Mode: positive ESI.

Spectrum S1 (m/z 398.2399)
[86.097,66] "C5H12N+"
[98.060,7] "C5H8NO+"
[101.071,12] "C4H9N2O+"
[110.075,14]
[116.071,7] "C5H10NO2+"
[120.082,15] "C8H10N+"
[129.102,7] "C6H13N2O+"
[136.076,20] "C8H10NO+"
[141.107,12]
[142.123,22] "C8H16NO+"
[143.117,10]
[155.081,10] "C7H11N2O2+"
[169.097,12] "C8H13N2O2+"
[175.119,48] "C6H15N4O2+"
[176.121,7]
[187.107,13] "C8H15N2O3+"
[187.144,100] "C9H19N2O2+"
[188.148,9]
[195.115,7]
[199.107,16] "C7H13N5O2+•"
[199.181,23] "C11H23N2O+ (C7H9N3O4 lost)"
[200.182,7]
[227.102,13] "C10H15N2O4+ (C8H17N3O lost)"
[227.173,7]
[229.154,7]
[287.136,10] "C11H19N4O5+ (C7H13N lost)"
[384.188,14]
[385.190,10]
ID: Tentative composition C18H32N5O5+. This ion alone may not settle the call. Estimated probability 0.56. Elutes at 207 s.

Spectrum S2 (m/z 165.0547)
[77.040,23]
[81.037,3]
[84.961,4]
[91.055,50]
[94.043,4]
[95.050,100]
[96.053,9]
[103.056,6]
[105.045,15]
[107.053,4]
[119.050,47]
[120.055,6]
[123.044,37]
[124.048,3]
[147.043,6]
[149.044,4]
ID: Tentative composition C9H9O3+. This scan alone may not settle the call. Elutes at 54 s.

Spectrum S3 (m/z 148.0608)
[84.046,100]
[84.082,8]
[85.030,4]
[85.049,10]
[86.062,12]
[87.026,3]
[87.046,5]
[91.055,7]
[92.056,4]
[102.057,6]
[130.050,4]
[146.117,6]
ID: Tentative composition C5H10NO4+. This spectrum alone may not be enough to confirm it. Elutes at 41 s.

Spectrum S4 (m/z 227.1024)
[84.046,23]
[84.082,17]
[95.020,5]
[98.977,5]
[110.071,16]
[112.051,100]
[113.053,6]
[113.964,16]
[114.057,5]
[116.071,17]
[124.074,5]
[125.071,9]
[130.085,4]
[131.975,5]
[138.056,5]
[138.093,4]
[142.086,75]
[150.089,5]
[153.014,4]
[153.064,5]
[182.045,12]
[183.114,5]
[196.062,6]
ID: Ion formula C10H15N2O4+; adduct and structure open. This scan alone may not settle the call. Elutes at 53 s.

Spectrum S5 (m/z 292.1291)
[84.046,20]
[86.095,4]
[103.055,14] "C8H7+ (C6H11N3O4 lost)"
[107.052,4]
[110.072,15] "C5H8N3+ (C9H10O4 lost)"
[115.051,2]
[118.064,3]
[120.081,100] "C8H10N+ (C6H8N2O4 lost)"
[130.050,4]
[130.066,5] "C9H8N+ (C5H10N2O4 lost)"
[131.050,7] "C9H7O+ (C5H11N3O3 lost)"
[136.078,9]
[143.072,2]
[144.081,5] "C10H10N+ (C4H8N2O4 lost)"
[146.060,17] "C9H8NO+ (C5H10N2O3 lost)"
[148.088,2]
[149.059,4] "C9H9O2+ (C5H9N3O2 lost)"
[159.091,4]
[166.060,2]
[166.087,9] "C9H12NO2+ (C5H6N2O2 lost)"
[186.092,16] "C12H12NO+ (C2H6N2O3 lost)"
[188.071,34] "C11H10NO2+ (C3H8N2O2 lost)"
[189.075,3]
[192.077,3]
[209.102,5]
[232.097,9] "C13H14NO3+ (CH4N2O lost)"
ID: Tentative composition C14H18N3O4+. This scan alone may not settle the call. Estimated probability 0.73. Elutes at 200 s.

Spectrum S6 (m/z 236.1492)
[75.045,2]
[85.029,1] "C4H5O2+ (C6H17NO3 lost)"
[87.045,2] "C4H7O2+ (C6H15NO3 lost)"
[100.113,11] "C6H14N+ (C4H8O5 lost)"
[101.116,1]
[103.040,1] "C4H7O3+ (C6H15NO2 lost)"
[105.055,1]
[129.056,1] "C6H9O3+ (C4H13NO2 lost)"
[144.102,21] "C7H14NO2+ (C3H8O3 lost)"
[145.105,1]
[159.065,1]
[177.075,1]
[236.149,100] "C10H22NO5+ (precursor)"
ID: Tentative composition C10H22NO5+. Estimated probability 0.53. Elutes at 39 s.
Possible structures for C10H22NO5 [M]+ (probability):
- C[N+](C)(C)CC(O)CC(=O)OCC(O)CO (in silico), p=10%
- something else, p=90%

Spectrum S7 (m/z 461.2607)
[84.045,10] "C4H6NO+"
[86.097,22] "C5H12N+"
[102.055,17] "C4H8NO2+"
[128.107,21] "C7H14NO+"
[132.102,41] "C6H14NO2+"
[136.077,11]
[138.092,9] "C8H12NO+"
[140.072,13] "C7H10NO2+"
[168.066,11] "C8H10NO3+"
[173.129,41] "C8H17N2O2+"
[183.113,61] "C9H15N2O2+"
[184.115,9]
[185.092,16] "C8H13N2O3+"
[187.108,22] "C8H15N2O3+"
[197.129,53] "C10H17N2O2+"
[198.131,9]
[201.123,21] "C9H17N2O3+"
[203.103,74] "C8H15N2O4+"
[204.105,9]
[213.087,20] "C9H13N2O4+"
[215.138,18]
[231.096,48]
[241.081,8]
[243.133,100]
[244.136,10]
[261.144,13]
[312.155,17] "C14H22N3O5+ (C6H15NO3 lost)"
[362.191,8]
ID: Ion C20H37N4O8+, likely [M+H]+ of C20H36N4O8; structure open. Estimated probability 0.98. Elutes at 212 s.
Possible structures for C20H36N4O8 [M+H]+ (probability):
- CC(C)CC(NC(=O)C(CCC(=O)O)NC(=O)C(NC(=O)C(N)C(C)C)C(C)O)C(=O)O (in silico), p=9%
- CCC(C)C(NC(=O)C(CCC(=O)O)NC(=O)C(NC(=O)C(N)C(C)C)C(C)O)C(=O)O (in silico), p=6%
- something else, p=85%

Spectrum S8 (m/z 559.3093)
[86.097,26] "C5H12N+"
[102.055,10] "C4H8NO2+"
[110.072,7] "C5H8N3+"
[136.078,8]
[143.118,100] "C7H15N2O+"
[144.121,9]
[171.113,88] "C8H15N2O2+"
[172.118,11]
[187.072,30]
[187.145,9] "C9H19N2O2+"
[201.124,15] "C9H17N2O3+"
[203.139,11] "C9H19N2O3+"
[217.082,12] "C8H13N2O5+"
[229.117,9]
[230.114,7] "C9H16N3O4+"
[244.093,7] "C9H14N3O5+"
[254.151,20] "C12H20N3O3+"
[258.108,14] "C8H14N6O4+•"
[272.162,8] "C12H22N3O4+"
[282.146,14] "C13H20N3O4+"
[286.137,10]
[300.156,27] "C13H22N3O5+"
[314.137,15] "C15H22O7+•"
[329.180,7] "C13H29O9+"
[357.175,48]
[371.192,17] "C16H27N4O6+ (C8H16N2O3 lost)"
[442.266,7] "C20H36N5O6+ (C4H7NO3 lost)"
[470.262,11] "C21H36N5O7+ (C3H7NO2 lost)"
ID: Ion C24H43N6O9+, likely [M+H]+ of C24H42N6O9; structure open. Estimated probability 0.89. Elutes at 214 s.

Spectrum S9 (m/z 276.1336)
[84.047,4]
[84.083,6]
[99.053,4]
[110.072,8] "C5H8N3+ (C9H10O3 lost)"
[118.065,8] "C8H8N+ (C6H10N2O3 lost)"
[130.066,6] "C9H8N+ (C5H10N2O3 lost)"
[132.078,5]
[144.080,17] "C10H10N+ (C4H8N2O3 lost)"
[146.061,55] "C9H8NO+ (C5H10N2O2 lost)"
[159.093,7] "C10H11N2+ (C4H7NO3 lost)"
[168.079,4]
[170.061,11] "C11H8NO+ (C3H10N2O2 lost)"
[188.071,100] "C11H10NO2+ (C3H8N2O lost)"
[189.075,9]
[205.095,6]
ID: [M+H]+ of C14H17N3O3; probably Alanyl-tryptophan, CC(N)C(=O)NC(Cc1c[nH]c2ccccc12)C(=O)O or a near isomer. Class: Carboxylic acids and derivatives. Estimated probability 0.71. Elutes at 206 s.
Possible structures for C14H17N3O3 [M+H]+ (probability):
- Alanyl-tryptophan, CC(N)C(=O)NC(Cc1c[nH]c2ccccc12)C(=O)O, p=71%
- something else, p=29%

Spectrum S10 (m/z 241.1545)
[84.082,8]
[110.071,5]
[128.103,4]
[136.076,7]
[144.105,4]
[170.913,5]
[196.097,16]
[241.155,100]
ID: Ion formula C12H21N2O3+; adduct and structure open. This scan alone may not settle the call. Elutes at 63 s.

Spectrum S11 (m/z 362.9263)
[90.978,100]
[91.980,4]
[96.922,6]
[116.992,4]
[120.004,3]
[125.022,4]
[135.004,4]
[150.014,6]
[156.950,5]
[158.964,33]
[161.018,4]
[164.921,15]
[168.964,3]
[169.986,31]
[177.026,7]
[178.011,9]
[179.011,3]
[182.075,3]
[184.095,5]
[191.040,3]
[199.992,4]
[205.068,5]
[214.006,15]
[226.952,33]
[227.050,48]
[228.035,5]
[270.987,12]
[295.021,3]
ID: Reads as salt cluster ion (C5H5O10Na6+). This scan alone may not settle the call. Estimated probability 0.92. Elutes at 37 s.

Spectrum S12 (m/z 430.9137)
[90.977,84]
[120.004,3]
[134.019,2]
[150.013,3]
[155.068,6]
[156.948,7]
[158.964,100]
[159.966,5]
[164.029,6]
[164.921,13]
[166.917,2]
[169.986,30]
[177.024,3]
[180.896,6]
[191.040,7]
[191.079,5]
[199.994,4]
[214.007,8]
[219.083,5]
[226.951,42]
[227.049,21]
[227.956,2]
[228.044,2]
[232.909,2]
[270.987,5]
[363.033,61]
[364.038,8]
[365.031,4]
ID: Reads as inorganic or metal-containing ion. Estimated probability 0.80. Elutes at 36 s.

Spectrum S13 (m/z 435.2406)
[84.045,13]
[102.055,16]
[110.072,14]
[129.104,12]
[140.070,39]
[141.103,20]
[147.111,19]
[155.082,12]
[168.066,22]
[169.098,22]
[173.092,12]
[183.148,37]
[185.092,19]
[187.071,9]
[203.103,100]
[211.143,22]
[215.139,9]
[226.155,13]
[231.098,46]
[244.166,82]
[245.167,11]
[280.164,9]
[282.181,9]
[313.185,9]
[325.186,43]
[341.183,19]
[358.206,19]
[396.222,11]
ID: Reads as magnesium adduct ion (MgC15H38N3O8Na+). Estimated probability 0.59. Elutes at 195 s.

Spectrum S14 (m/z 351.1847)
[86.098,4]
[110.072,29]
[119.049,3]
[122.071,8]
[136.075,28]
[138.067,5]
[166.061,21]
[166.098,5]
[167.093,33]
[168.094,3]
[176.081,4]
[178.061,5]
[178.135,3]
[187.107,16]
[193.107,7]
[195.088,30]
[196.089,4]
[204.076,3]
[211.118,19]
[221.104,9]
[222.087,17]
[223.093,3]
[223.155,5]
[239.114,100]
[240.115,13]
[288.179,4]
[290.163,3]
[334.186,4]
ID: Low-mass fragments fit 167.093 C7H11N4O+, 122.071 C6H8N3+. No formula scored well. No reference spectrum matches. Elutes at 205 s.

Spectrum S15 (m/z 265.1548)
[93.071,3]
[103.054,22] "C8H7+ (C6H14N2O3 lost)"
[118.065,4]
[120.081,100] "C8H10N+ (C6H11NO3 lost)"
[121.083,9]
[133.084,6]
[144.079,5]
[147.065,7]
[171.064,5]
[189.072,12]
ID: [M+H]+ of C14H20N2O3; probably Phenylalanylvaline, CC(C)C(NC(=O)C(N)Cc1ccccc1)C(=O)O or a near isomer. Estimated probability 0.75. Elutes at 202 s.
Possible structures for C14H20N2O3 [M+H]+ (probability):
- Phenylalanylvaline, CC(C)C(NC(=O)C(N)Cc1ccccc1)C(=O)O, p=75%
- something else, p=25%

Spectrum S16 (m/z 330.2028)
[86.097,37] "C5H12N+"
[101.072,8] "C4H9N2O+"
[102.075,4]
[110.073,7]
[116.071,43] "C5H10NO2+"
[124.113,4] "C8H14N+"
[126.126,6]
[129.102,6] "C6H13N2O+"
[136.076,8] "C8H10NO+ (C7H18N2O4 lost)"
[142.121,13]
[143.119,12] "C7H15N2O+ (C8H13NO4 lost)"
[159.091,3]
[187.144,100] "C9H19N2O2+ (C6H9NO3 lost)"
[188.071,14]
[188.147,11]
[201.125,4]
[215.138,7]
[225.103,4]
ID: Ion C15H28N3O5+, likely [M+H]+ of C15H27N3O5; structure open. This scan alone may not settle the call. Estimated probability 0.89. Elutes at 204 s.
Possible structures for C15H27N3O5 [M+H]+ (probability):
- Thr-Pro-Ile, CCC(C)C(NC(=O)C1CCCN1C(=O)C(N)C(C)O)C(=O)O, p=24%
- Thr-Pro-Leu, CC(C)CC(NC(=O)C1CCCN1C(=O)C(N)C(C)O)C(=O)O, p=5%
- something else, p=71%

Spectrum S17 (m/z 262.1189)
[86.098,5]
[117.059,6]
[118.066,15] "C8H8N+ (C5H8N2O3 lost)"
[120.083,14]
[130.065,21] "C9H8N+ (C4H8N2O3 lost)"
[132.082,23] "C9H10N+ (C4H6N2O3 lost)"
[142.066,9]
[144.080,28] "C10H10N+ (C3H6N2O3 lost)"
[146.061,67] "C9H8NO+ (C4H8N2O2 lost)"
[147.063,6]
[159.092,24] "C10H11N2+ (C3H5NO3 lost)"
[160.093,6]
[170.058,21]
[171.094,5]
[188.071,100] "C11H10NO2+ (C2H6N2O lost)"
[189.077,11]
ID: [M+H]+ of C13H15N3O3; probably Glycyl-tryptophan, NCC(=O)NC(Cc1c[nH]c2ccccc12)C(=O)O or a near isomer. Class: Carboxylic acids and derivatives. Estimated probability 0.71. Elutes at 204 s.
Possible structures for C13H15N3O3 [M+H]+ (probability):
- Glycyl-tryptophan, NCC(=O)NC(Cc1c[nH]c2ccccc12)C(=O)O, p=71%
- something else, p=29%

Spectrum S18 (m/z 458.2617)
[86.098,10]
[103.054,4]
[143.119,7] "C7H15N2O+"
[157.097,17] "C7H13N2O2+"
[157.133,18] "C8H17N2O+"
[159.077,5] "C6H11N2O3+"
[167.081,6] "C8H11N2O2+"
[185.088,11]
[185.127,9]
[186.130,5]
[187.108,100] "C8H15N2O3+"
[188.111,9]
[201.086,7]
[215.139,10] "C10H19N2O3+"
[228.144,4]
[243.131,6] "C6H19N4O6+"
[244.126,5] "C5H18N5O6+"
[274.139,22]
[393.175,4]
ID: Tentatively CC(C)CC(NC(=O)C(C)NC(=O)C1CCCN1C(=O)C(N)CO)C(=O)NC(C)C(=O)O or a related isomer (C20H35N5O7, [M+H]+). Class: Polypeptides. Estimated probability 0.52. Elutes at 187 s.

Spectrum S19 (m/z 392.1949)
[86.099,6]
[110.072,100] "C5H8N3+"
[111.076,6]
[120.081,19] "C8H10N+"
[125.074,6]
[129.103,10] "C6H13N2O+"
[136.076,9] "C8H10NO+"
[139.086,6] "C7H11N2O+"
[153.067,8]
[159.060,8]
[170.095,7]
[188.071,10] "C11H10NO2+"
[209.142,12] "C12H19NO2+•"
[215.139,30] "C10H19N2O3+ (C5H11N3O2S lost)"
[237.134,9]
[251.095,22] "C10H19O5S+ (C5H11N5 lost)"
[269.107,10]
[276.144,10]
[288.146,10] "C14H18N5O2+ (CH12O3S lost)"
[321.101,6]
[324.115,11]
[348.113,7]
[349.097,6]
[365.140,25]
[366.131,11]
[367.131,6]
[383.149,30]
[384.147,8]
ID: Tentatively CC(C)CC(NC(=O)C(O)C(S)C(=O)O)C(=O)NCCCCN=C(N)N or a related isomer (C15H29N5O5S, [M+H]+). This scan alone may not settle the call. Estimated probability 0.53. Elutes at 212 s.
Possible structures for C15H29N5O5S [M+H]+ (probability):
- CC(C)CC(NC(=O)C(O)C(S)C(=O)O)C(=O)NCCCCN=C(N)N, p=53%
- something else, p=47%

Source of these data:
Source: Kyphosus hawaiiensis
MS platform: maXis
Preparation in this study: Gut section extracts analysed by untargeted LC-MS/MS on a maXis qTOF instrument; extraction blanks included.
Treatment: Sargassum diet
Setting: farmed
Material: gut (foregut or midgut)
Title: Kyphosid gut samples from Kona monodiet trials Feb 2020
